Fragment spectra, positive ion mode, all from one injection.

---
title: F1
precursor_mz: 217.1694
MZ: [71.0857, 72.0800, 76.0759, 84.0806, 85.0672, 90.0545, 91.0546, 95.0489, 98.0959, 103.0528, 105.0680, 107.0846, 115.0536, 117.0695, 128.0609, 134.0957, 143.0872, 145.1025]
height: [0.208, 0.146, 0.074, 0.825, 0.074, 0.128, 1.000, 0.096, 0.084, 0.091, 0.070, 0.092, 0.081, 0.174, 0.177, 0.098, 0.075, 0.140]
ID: C14H21N2+; most likely C14H20N2 as [M+H]+. No structure assigned. It comes off at 238 s.

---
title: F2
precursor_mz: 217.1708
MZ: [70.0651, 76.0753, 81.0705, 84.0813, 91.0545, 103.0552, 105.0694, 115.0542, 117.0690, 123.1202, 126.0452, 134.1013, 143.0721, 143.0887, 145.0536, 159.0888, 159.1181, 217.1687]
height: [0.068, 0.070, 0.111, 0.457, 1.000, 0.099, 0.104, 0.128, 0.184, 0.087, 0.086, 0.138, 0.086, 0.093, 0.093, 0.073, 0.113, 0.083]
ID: C14H21N2+; most likely C14H20N2 as [M+H]+. No structure assigned. This scan alone may not settle the call. It comes off at 240 s.

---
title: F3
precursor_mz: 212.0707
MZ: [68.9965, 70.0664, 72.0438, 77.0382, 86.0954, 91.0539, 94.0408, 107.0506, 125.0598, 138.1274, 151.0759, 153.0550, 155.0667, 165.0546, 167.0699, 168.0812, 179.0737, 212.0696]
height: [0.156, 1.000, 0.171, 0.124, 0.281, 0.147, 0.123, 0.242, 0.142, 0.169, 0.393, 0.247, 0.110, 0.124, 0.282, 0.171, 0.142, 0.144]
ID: Losses from the precursor: CO2 to 168.0812. Fragments with one fitting formula: 91.0539 C7H7+, 77.0382 C6H5+, 72.0438 C3H6NO+. It comes off at 241 s.

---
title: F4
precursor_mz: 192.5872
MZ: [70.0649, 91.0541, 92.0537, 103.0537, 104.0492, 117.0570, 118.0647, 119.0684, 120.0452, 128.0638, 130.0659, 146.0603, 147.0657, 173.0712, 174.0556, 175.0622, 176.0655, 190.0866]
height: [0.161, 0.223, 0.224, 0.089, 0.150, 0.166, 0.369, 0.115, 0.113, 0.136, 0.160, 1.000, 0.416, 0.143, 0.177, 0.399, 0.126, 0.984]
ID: No annotation. It comes off at 242 s.

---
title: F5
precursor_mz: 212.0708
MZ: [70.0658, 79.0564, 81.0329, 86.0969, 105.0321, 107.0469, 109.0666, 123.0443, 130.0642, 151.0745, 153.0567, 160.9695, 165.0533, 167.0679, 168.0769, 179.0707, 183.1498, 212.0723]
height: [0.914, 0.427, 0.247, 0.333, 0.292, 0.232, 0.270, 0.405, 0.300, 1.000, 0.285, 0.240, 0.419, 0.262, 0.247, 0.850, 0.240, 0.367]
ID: Fragments with one fitting formula: 86.0969 C5H12N+, 70.0658 C4H8N+. Commonly read as 86.0969 (leucine or isoleucine immonium), 70.0658 (proline immonium), though other structures fit. It comes off at 243 s.

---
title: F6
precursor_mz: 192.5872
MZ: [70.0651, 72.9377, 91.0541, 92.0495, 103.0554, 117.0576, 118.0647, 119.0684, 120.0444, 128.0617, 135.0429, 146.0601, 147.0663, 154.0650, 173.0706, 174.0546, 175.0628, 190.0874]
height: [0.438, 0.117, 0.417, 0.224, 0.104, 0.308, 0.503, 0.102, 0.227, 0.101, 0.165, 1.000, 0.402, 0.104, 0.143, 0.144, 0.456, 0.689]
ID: Unknown. It comes off at 244 s.

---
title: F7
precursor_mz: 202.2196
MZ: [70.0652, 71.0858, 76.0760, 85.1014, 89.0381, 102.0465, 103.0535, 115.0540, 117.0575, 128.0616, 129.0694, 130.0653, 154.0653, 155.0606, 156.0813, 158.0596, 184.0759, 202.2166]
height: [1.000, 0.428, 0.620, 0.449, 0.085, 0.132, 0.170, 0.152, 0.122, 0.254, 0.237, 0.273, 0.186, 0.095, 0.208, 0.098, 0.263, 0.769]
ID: No annotation. It comes off at 244 s.

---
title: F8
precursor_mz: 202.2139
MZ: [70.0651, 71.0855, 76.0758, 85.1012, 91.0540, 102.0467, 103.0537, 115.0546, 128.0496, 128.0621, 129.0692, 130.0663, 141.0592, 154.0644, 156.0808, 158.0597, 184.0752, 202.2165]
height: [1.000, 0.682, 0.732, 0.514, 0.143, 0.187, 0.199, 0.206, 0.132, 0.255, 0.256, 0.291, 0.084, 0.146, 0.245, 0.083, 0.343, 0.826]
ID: No confident match or formula. It comes off at 245 s.

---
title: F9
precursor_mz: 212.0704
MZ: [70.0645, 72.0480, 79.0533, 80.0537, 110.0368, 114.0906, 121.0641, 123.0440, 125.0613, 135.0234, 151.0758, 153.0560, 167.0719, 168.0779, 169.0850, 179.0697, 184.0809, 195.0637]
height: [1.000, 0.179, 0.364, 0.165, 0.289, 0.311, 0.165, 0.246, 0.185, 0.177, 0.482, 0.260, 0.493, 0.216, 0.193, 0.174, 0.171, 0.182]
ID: Fragments with one fitting formula: 70.0645 C4H8N+. Commonly read as 70.0645 (proline immonium), though other structures fit. It comes off at 245 s.

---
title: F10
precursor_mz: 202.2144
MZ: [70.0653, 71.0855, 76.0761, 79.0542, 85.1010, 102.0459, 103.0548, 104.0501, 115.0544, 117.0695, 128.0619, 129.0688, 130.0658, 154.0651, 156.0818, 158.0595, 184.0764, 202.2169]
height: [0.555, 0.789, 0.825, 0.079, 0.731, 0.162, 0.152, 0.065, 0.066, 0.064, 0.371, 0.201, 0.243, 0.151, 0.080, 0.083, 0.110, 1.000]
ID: Fragments with one fitting formula: 85.1010 C6H13+. It comes off at 248 s.

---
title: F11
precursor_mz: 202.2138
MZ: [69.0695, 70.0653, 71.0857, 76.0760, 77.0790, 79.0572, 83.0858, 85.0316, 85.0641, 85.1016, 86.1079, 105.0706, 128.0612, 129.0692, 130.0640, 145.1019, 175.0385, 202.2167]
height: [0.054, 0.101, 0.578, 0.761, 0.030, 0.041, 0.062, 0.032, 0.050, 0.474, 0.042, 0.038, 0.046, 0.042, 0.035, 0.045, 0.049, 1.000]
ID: C12H28NO+; most likely C12H27NO as [M+H]+. No structure assigned. It comes off at 257 s.

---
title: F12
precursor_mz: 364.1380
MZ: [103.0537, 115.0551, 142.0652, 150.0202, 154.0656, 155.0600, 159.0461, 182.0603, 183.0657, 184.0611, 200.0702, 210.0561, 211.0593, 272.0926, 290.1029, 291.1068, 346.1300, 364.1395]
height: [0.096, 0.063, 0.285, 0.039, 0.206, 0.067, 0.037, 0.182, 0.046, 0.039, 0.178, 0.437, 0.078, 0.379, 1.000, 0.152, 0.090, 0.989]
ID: Fragments with one fitting formula: 142.0652 C10H8N+, 103.0537 C8H7+. It comes off at 258 s.

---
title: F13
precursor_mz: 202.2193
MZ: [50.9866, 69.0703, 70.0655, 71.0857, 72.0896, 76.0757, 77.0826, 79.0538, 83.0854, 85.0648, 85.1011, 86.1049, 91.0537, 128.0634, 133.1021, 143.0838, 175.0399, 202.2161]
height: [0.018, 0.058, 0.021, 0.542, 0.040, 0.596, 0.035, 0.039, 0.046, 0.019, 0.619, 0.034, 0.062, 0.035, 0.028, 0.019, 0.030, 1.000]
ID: Not annotated. It comes off at 259 s.

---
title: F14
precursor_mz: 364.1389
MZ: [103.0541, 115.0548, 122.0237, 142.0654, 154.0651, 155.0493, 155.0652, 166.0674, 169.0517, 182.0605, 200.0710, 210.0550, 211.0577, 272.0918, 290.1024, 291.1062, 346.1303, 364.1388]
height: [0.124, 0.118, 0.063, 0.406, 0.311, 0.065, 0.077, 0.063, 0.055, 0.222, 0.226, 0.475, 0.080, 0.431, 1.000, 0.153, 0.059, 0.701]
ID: Fragments with one fitting formula: 142.0654 C10H8N+, 115.0548 C9H7+, 103.0541 C8H7+. It comes off at 260 s.

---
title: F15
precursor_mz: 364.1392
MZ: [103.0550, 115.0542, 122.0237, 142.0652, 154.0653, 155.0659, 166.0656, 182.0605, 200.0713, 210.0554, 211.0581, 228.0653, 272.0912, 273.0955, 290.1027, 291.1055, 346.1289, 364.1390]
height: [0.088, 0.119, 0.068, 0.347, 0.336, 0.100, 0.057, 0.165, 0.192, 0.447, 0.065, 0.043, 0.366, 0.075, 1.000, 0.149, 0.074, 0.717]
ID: Fragments with one fitting formula: 142.0652 C10H8N+, 115.0542 C9H7+, 103.0550 C8H7+. It comes off at 260 s.

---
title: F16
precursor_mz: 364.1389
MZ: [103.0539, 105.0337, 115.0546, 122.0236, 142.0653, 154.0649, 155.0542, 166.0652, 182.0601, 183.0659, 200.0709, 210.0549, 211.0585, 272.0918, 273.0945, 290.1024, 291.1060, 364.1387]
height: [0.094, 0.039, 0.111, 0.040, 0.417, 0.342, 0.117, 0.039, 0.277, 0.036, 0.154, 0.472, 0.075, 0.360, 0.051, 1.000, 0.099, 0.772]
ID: Fragments with one fitting formula: 142.0653 C10H8N+, 115.0546 C9H7+, 103.0539 C8H7+. It comes off at 261 s.

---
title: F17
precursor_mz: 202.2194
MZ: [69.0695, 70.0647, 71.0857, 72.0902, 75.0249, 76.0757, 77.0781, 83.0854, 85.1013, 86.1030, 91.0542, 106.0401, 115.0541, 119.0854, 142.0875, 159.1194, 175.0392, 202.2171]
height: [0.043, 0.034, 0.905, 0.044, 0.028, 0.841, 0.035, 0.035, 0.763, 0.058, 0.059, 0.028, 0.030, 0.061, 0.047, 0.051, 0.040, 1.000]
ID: No annotation. It comes off at 261 s.

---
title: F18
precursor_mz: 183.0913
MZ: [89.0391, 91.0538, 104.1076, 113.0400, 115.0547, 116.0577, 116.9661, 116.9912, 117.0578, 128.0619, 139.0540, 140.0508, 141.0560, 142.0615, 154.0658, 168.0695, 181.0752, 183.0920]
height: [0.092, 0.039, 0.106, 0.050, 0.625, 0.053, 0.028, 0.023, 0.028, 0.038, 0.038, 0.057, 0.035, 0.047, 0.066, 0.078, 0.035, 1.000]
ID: C12H11N2+; most likely C12H10N2 as [M+H]+. No structure assigned. This scan alone may not settle the call. It comes off at 262 s.

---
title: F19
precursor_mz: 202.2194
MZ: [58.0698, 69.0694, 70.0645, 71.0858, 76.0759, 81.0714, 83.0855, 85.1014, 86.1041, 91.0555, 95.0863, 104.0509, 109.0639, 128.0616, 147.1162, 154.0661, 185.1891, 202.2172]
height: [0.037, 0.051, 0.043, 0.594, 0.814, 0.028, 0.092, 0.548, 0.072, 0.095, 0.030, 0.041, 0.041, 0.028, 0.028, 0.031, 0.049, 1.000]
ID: No annotation. It comes off at 263 s.

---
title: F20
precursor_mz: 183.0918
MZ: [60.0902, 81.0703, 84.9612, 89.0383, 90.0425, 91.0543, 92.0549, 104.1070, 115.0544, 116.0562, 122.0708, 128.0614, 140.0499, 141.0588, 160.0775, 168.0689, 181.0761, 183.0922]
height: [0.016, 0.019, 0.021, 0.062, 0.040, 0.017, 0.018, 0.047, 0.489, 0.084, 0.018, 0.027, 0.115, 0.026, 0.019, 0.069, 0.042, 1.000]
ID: Likely Harman, Cc1nccc2c1[nH]c1ccccc12 (C12H10N2, [M+H]+). Class: Harmala alkaloids. It comes off at 263 s.
Ranked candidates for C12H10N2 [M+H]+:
  Harman, Cc1nccc2c1[nH]c1ccccc12 (0.76)
  not listed (0.24)

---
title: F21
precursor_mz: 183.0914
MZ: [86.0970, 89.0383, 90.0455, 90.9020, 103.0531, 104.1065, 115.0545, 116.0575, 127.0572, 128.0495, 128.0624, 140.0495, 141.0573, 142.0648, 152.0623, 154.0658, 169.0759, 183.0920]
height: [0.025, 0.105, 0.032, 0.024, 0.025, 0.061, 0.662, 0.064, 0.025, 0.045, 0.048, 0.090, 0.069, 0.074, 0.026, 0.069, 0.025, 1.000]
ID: Likely Harman, Cc1nccc2c1[nH]c1ccccc12 (C12H10N2, [M+H]+). Class: Harmala alkaloids. It comes off at 264 s.
Ranked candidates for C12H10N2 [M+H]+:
  Harman, Cc1nccc2c1[nH]c1ccccc12 (0.77)
  not listed (0.23)

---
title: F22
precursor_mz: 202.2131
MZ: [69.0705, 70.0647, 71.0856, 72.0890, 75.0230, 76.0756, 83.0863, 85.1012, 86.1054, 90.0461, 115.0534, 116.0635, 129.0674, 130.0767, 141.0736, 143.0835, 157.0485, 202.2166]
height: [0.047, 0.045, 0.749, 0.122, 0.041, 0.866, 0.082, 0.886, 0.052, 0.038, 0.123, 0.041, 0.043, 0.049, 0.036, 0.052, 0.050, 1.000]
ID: Not annotated. It comes off at 265 s.

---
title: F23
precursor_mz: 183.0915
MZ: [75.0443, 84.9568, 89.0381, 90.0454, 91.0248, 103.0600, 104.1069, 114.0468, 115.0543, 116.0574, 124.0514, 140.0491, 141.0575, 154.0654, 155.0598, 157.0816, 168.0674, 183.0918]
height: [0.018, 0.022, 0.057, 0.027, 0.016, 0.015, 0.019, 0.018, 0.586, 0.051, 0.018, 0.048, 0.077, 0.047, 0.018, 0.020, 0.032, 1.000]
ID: Likely Harman, Cc1nccc2c1[nH]c1ccccc12 (C12H10N2, [M+H]+). Class: Harmala alkaloids. It comes off at 265 s.
Ranked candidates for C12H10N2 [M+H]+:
  Harman, Cc1nccc2c1[nH]c1ccccc12 (0.78)
  not listed (0.22)

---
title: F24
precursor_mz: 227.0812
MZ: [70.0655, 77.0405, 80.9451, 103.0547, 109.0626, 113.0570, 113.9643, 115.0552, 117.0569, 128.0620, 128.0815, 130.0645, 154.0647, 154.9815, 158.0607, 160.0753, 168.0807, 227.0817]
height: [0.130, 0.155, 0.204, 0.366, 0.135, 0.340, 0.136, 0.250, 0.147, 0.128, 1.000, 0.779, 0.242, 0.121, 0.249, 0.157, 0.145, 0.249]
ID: Best ion formula, uncertain: C13H11N2O2+. It comes off at 267 s.

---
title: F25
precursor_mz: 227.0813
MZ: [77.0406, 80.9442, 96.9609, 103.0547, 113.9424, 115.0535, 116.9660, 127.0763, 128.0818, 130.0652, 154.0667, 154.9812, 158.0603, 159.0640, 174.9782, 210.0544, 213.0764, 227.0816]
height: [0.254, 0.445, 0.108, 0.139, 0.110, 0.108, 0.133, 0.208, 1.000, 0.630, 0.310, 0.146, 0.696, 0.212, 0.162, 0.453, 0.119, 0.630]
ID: Losses from the precursor: NH3 to 210.0544. C13H11N2O2+; most likely C13H10N2O2 as [M+H]+. No structure assigned. It comes off at 268 s.

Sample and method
Organism: Talaromyces amestolkiae
MS platform: impact II
Study design: A set of extracts from Amazonian fungal strains (endophytes, soil and sediment fungi) analyzed by LC-MS on an Impact II instrument. Runs are different species, with no treatment groups.
Preparation in this study: Fungal extracts analyzed on a Bruker Impact II QTOF mass spectrometer.
Material: fungal extract
Title: Set of Amazonian fungal strains part 3
MassIVE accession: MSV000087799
